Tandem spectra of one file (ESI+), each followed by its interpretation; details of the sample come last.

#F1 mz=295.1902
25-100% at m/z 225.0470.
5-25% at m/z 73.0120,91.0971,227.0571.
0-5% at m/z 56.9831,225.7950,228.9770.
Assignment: Likely siloxane background ion. This scan alone may not settle the call. (p = 0.93). RT = 56.6 min

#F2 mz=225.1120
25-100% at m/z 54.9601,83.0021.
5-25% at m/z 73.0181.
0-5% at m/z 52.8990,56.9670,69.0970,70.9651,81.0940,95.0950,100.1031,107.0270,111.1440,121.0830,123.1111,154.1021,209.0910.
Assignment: The ion is C12H17O4+. This scan alone may not settle the call. Much of the strong signal is not assigned to this ion. RT = 56.6 min

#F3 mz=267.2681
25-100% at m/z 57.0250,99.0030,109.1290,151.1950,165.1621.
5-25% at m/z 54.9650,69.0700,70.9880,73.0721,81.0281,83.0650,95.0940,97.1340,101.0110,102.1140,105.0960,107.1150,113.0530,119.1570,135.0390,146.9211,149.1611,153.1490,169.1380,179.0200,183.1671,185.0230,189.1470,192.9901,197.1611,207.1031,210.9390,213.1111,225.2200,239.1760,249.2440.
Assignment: Precursor loses C3H6 to 225.2200. Assigned ions: 225.2200 C15H29O+, 69.0700 C5H9+. Best ion formula, uncertain: C18H35O+. Much of the strong signal is not assigned to this ion. RT = 56.6 min

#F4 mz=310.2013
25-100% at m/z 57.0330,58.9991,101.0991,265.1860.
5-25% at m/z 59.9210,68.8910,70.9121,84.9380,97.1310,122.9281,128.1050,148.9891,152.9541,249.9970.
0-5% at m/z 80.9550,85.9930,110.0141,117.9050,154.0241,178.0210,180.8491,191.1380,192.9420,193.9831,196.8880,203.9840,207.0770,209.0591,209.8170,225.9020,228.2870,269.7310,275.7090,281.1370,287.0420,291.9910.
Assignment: Best ion formula, uncertain: C17H28NO4+. Much of the strong signal is not assigned to this ion. RT = 56.6 min

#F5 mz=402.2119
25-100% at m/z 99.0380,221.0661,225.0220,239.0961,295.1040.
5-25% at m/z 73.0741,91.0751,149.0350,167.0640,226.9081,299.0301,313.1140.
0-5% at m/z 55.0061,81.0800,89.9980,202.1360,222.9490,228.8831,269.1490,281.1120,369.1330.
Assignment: Likely siloxane background ion. This scan alone may not settle the call. (p = 0.93). RT = 56.6 min

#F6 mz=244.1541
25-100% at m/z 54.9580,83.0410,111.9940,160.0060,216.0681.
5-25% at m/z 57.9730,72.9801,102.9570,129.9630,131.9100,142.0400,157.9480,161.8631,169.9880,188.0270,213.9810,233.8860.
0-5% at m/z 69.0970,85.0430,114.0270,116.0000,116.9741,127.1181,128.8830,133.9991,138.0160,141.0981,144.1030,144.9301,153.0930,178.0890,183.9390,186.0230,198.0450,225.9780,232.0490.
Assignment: The ion is C12H22NO4+. This scan alone may not settle the call. Much of the strong signal is not assigned to this ion. RT = 56.6 min

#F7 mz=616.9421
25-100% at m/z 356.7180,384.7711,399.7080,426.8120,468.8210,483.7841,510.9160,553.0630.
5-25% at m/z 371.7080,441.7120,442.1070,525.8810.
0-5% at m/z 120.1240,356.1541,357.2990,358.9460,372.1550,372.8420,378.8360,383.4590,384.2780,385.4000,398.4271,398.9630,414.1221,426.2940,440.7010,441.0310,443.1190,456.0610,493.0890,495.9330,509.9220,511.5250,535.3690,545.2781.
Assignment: Likely inorganic or metal-containing ion. (p = 0.65). RT = 56.6 min

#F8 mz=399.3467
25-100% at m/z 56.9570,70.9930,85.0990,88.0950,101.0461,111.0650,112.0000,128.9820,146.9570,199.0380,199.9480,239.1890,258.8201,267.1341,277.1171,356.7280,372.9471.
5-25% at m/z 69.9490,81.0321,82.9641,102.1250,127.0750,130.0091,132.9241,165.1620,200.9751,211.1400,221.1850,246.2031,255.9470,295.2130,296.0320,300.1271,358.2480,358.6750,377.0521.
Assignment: Best ion formula, uncertain: C24H47O4+. Much of the strong signal is not assigned to this ion. RT = 56.6 min

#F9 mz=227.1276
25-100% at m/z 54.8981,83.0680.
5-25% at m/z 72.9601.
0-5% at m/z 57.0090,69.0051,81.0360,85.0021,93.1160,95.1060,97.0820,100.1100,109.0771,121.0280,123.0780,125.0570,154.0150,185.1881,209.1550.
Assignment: The ion is C12H19O4+. This scan alone may not settle the call. Much of the strong signal is not assigned to this ion. RT = 56.6 min

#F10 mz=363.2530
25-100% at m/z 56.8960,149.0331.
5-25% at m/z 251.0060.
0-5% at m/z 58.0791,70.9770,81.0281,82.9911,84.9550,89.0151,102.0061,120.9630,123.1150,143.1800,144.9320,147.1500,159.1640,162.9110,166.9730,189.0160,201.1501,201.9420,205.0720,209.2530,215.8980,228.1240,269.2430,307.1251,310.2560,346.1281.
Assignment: The ion is C22H35O4+. This scan alone may not settle the call. Much of the strong signal is not assigned to this ion. RT = 56.7 min

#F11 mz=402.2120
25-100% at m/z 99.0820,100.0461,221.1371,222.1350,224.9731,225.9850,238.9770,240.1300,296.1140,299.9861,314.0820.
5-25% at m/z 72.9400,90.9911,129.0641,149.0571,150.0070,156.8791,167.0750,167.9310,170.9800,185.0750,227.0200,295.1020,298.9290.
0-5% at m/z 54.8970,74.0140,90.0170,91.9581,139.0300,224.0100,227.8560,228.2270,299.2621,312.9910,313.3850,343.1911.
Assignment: Likely siloxane background ion. This scan alone may not settle the call. (p = 0.93). RT = 56.7 min

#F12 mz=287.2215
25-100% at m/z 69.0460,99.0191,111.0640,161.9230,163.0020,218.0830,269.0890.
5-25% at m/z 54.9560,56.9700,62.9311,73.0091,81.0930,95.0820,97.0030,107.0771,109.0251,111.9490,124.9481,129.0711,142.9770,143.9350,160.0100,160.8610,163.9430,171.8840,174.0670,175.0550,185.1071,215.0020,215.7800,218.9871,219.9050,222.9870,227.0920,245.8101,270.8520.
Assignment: Best ion formula, uncertain: C16H31O4+. This scan alone may not settle the call. Much of the strong signal is not assigned to this ion. RT = 56.7 min

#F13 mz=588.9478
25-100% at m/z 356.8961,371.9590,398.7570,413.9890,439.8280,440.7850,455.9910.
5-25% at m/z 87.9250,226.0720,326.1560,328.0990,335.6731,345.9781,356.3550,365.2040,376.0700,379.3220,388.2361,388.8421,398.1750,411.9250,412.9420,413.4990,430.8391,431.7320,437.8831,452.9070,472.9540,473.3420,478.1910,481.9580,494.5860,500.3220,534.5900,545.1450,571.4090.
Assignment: Likely inorganic or metal-containing ion. (p = 0.65). RT = 56.7 min

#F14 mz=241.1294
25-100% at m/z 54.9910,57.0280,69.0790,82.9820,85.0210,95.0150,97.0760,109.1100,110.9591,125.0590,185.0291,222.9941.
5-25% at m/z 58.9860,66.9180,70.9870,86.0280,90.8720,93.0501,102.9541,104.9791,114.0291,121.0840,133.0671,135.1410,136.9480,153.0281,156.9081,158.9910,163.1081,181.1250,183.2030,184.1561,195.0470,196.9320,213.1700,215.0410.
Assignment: No confident formula. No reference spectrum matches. RT = 56.7 min

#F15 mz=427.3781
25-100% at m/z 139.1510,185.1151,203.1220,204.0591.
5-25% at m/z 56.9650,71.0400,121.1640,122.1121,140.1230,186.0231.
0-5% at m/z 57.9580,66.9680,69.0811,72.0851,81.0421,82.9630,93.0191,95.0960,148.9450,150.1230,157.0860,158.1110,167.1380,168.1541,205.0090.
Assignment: Best ion formula, uncertain: C26H51O4+. Much of the strong signal is not assigned to this ion. RT = 56.7 min

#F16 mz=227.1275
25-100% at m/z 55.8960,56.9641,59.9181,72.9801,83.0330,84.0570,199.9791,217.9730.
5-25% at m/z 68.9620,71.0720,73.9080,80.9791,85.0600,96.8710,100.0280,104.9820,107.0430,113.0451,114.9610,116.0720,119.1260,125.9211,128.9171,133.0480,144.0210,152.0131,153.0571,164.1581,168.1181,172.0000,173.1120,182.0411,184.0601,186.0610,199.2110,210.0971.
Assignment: The ion is C12H19O4+. This scan alone may not settle the call. Much of the strong signal is not assigned to this ion. RT = 56.7 min

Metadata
Organism: Homo sapiens
Acquired on: Orbitrap Eclipse
Study design: Lipidomics of NIST SRM 1950 reference plasma was used to test a capillary LC/nanoelectrospray method on an Orbitrap Tribrid instrument. MS/MS acquisition in the Orbitrap analyzer was compared with acquisition in the quadrupole linear ion trap (QLT), each in triplicate.
Method: MS/MS in quadrupole linear ion trap
Material: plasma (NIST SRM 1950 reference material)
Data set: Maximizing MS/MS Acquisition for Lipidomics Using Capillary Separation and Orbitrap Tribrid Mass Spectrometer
Keywords: lipidomics, nanoLC, tribrid instrument
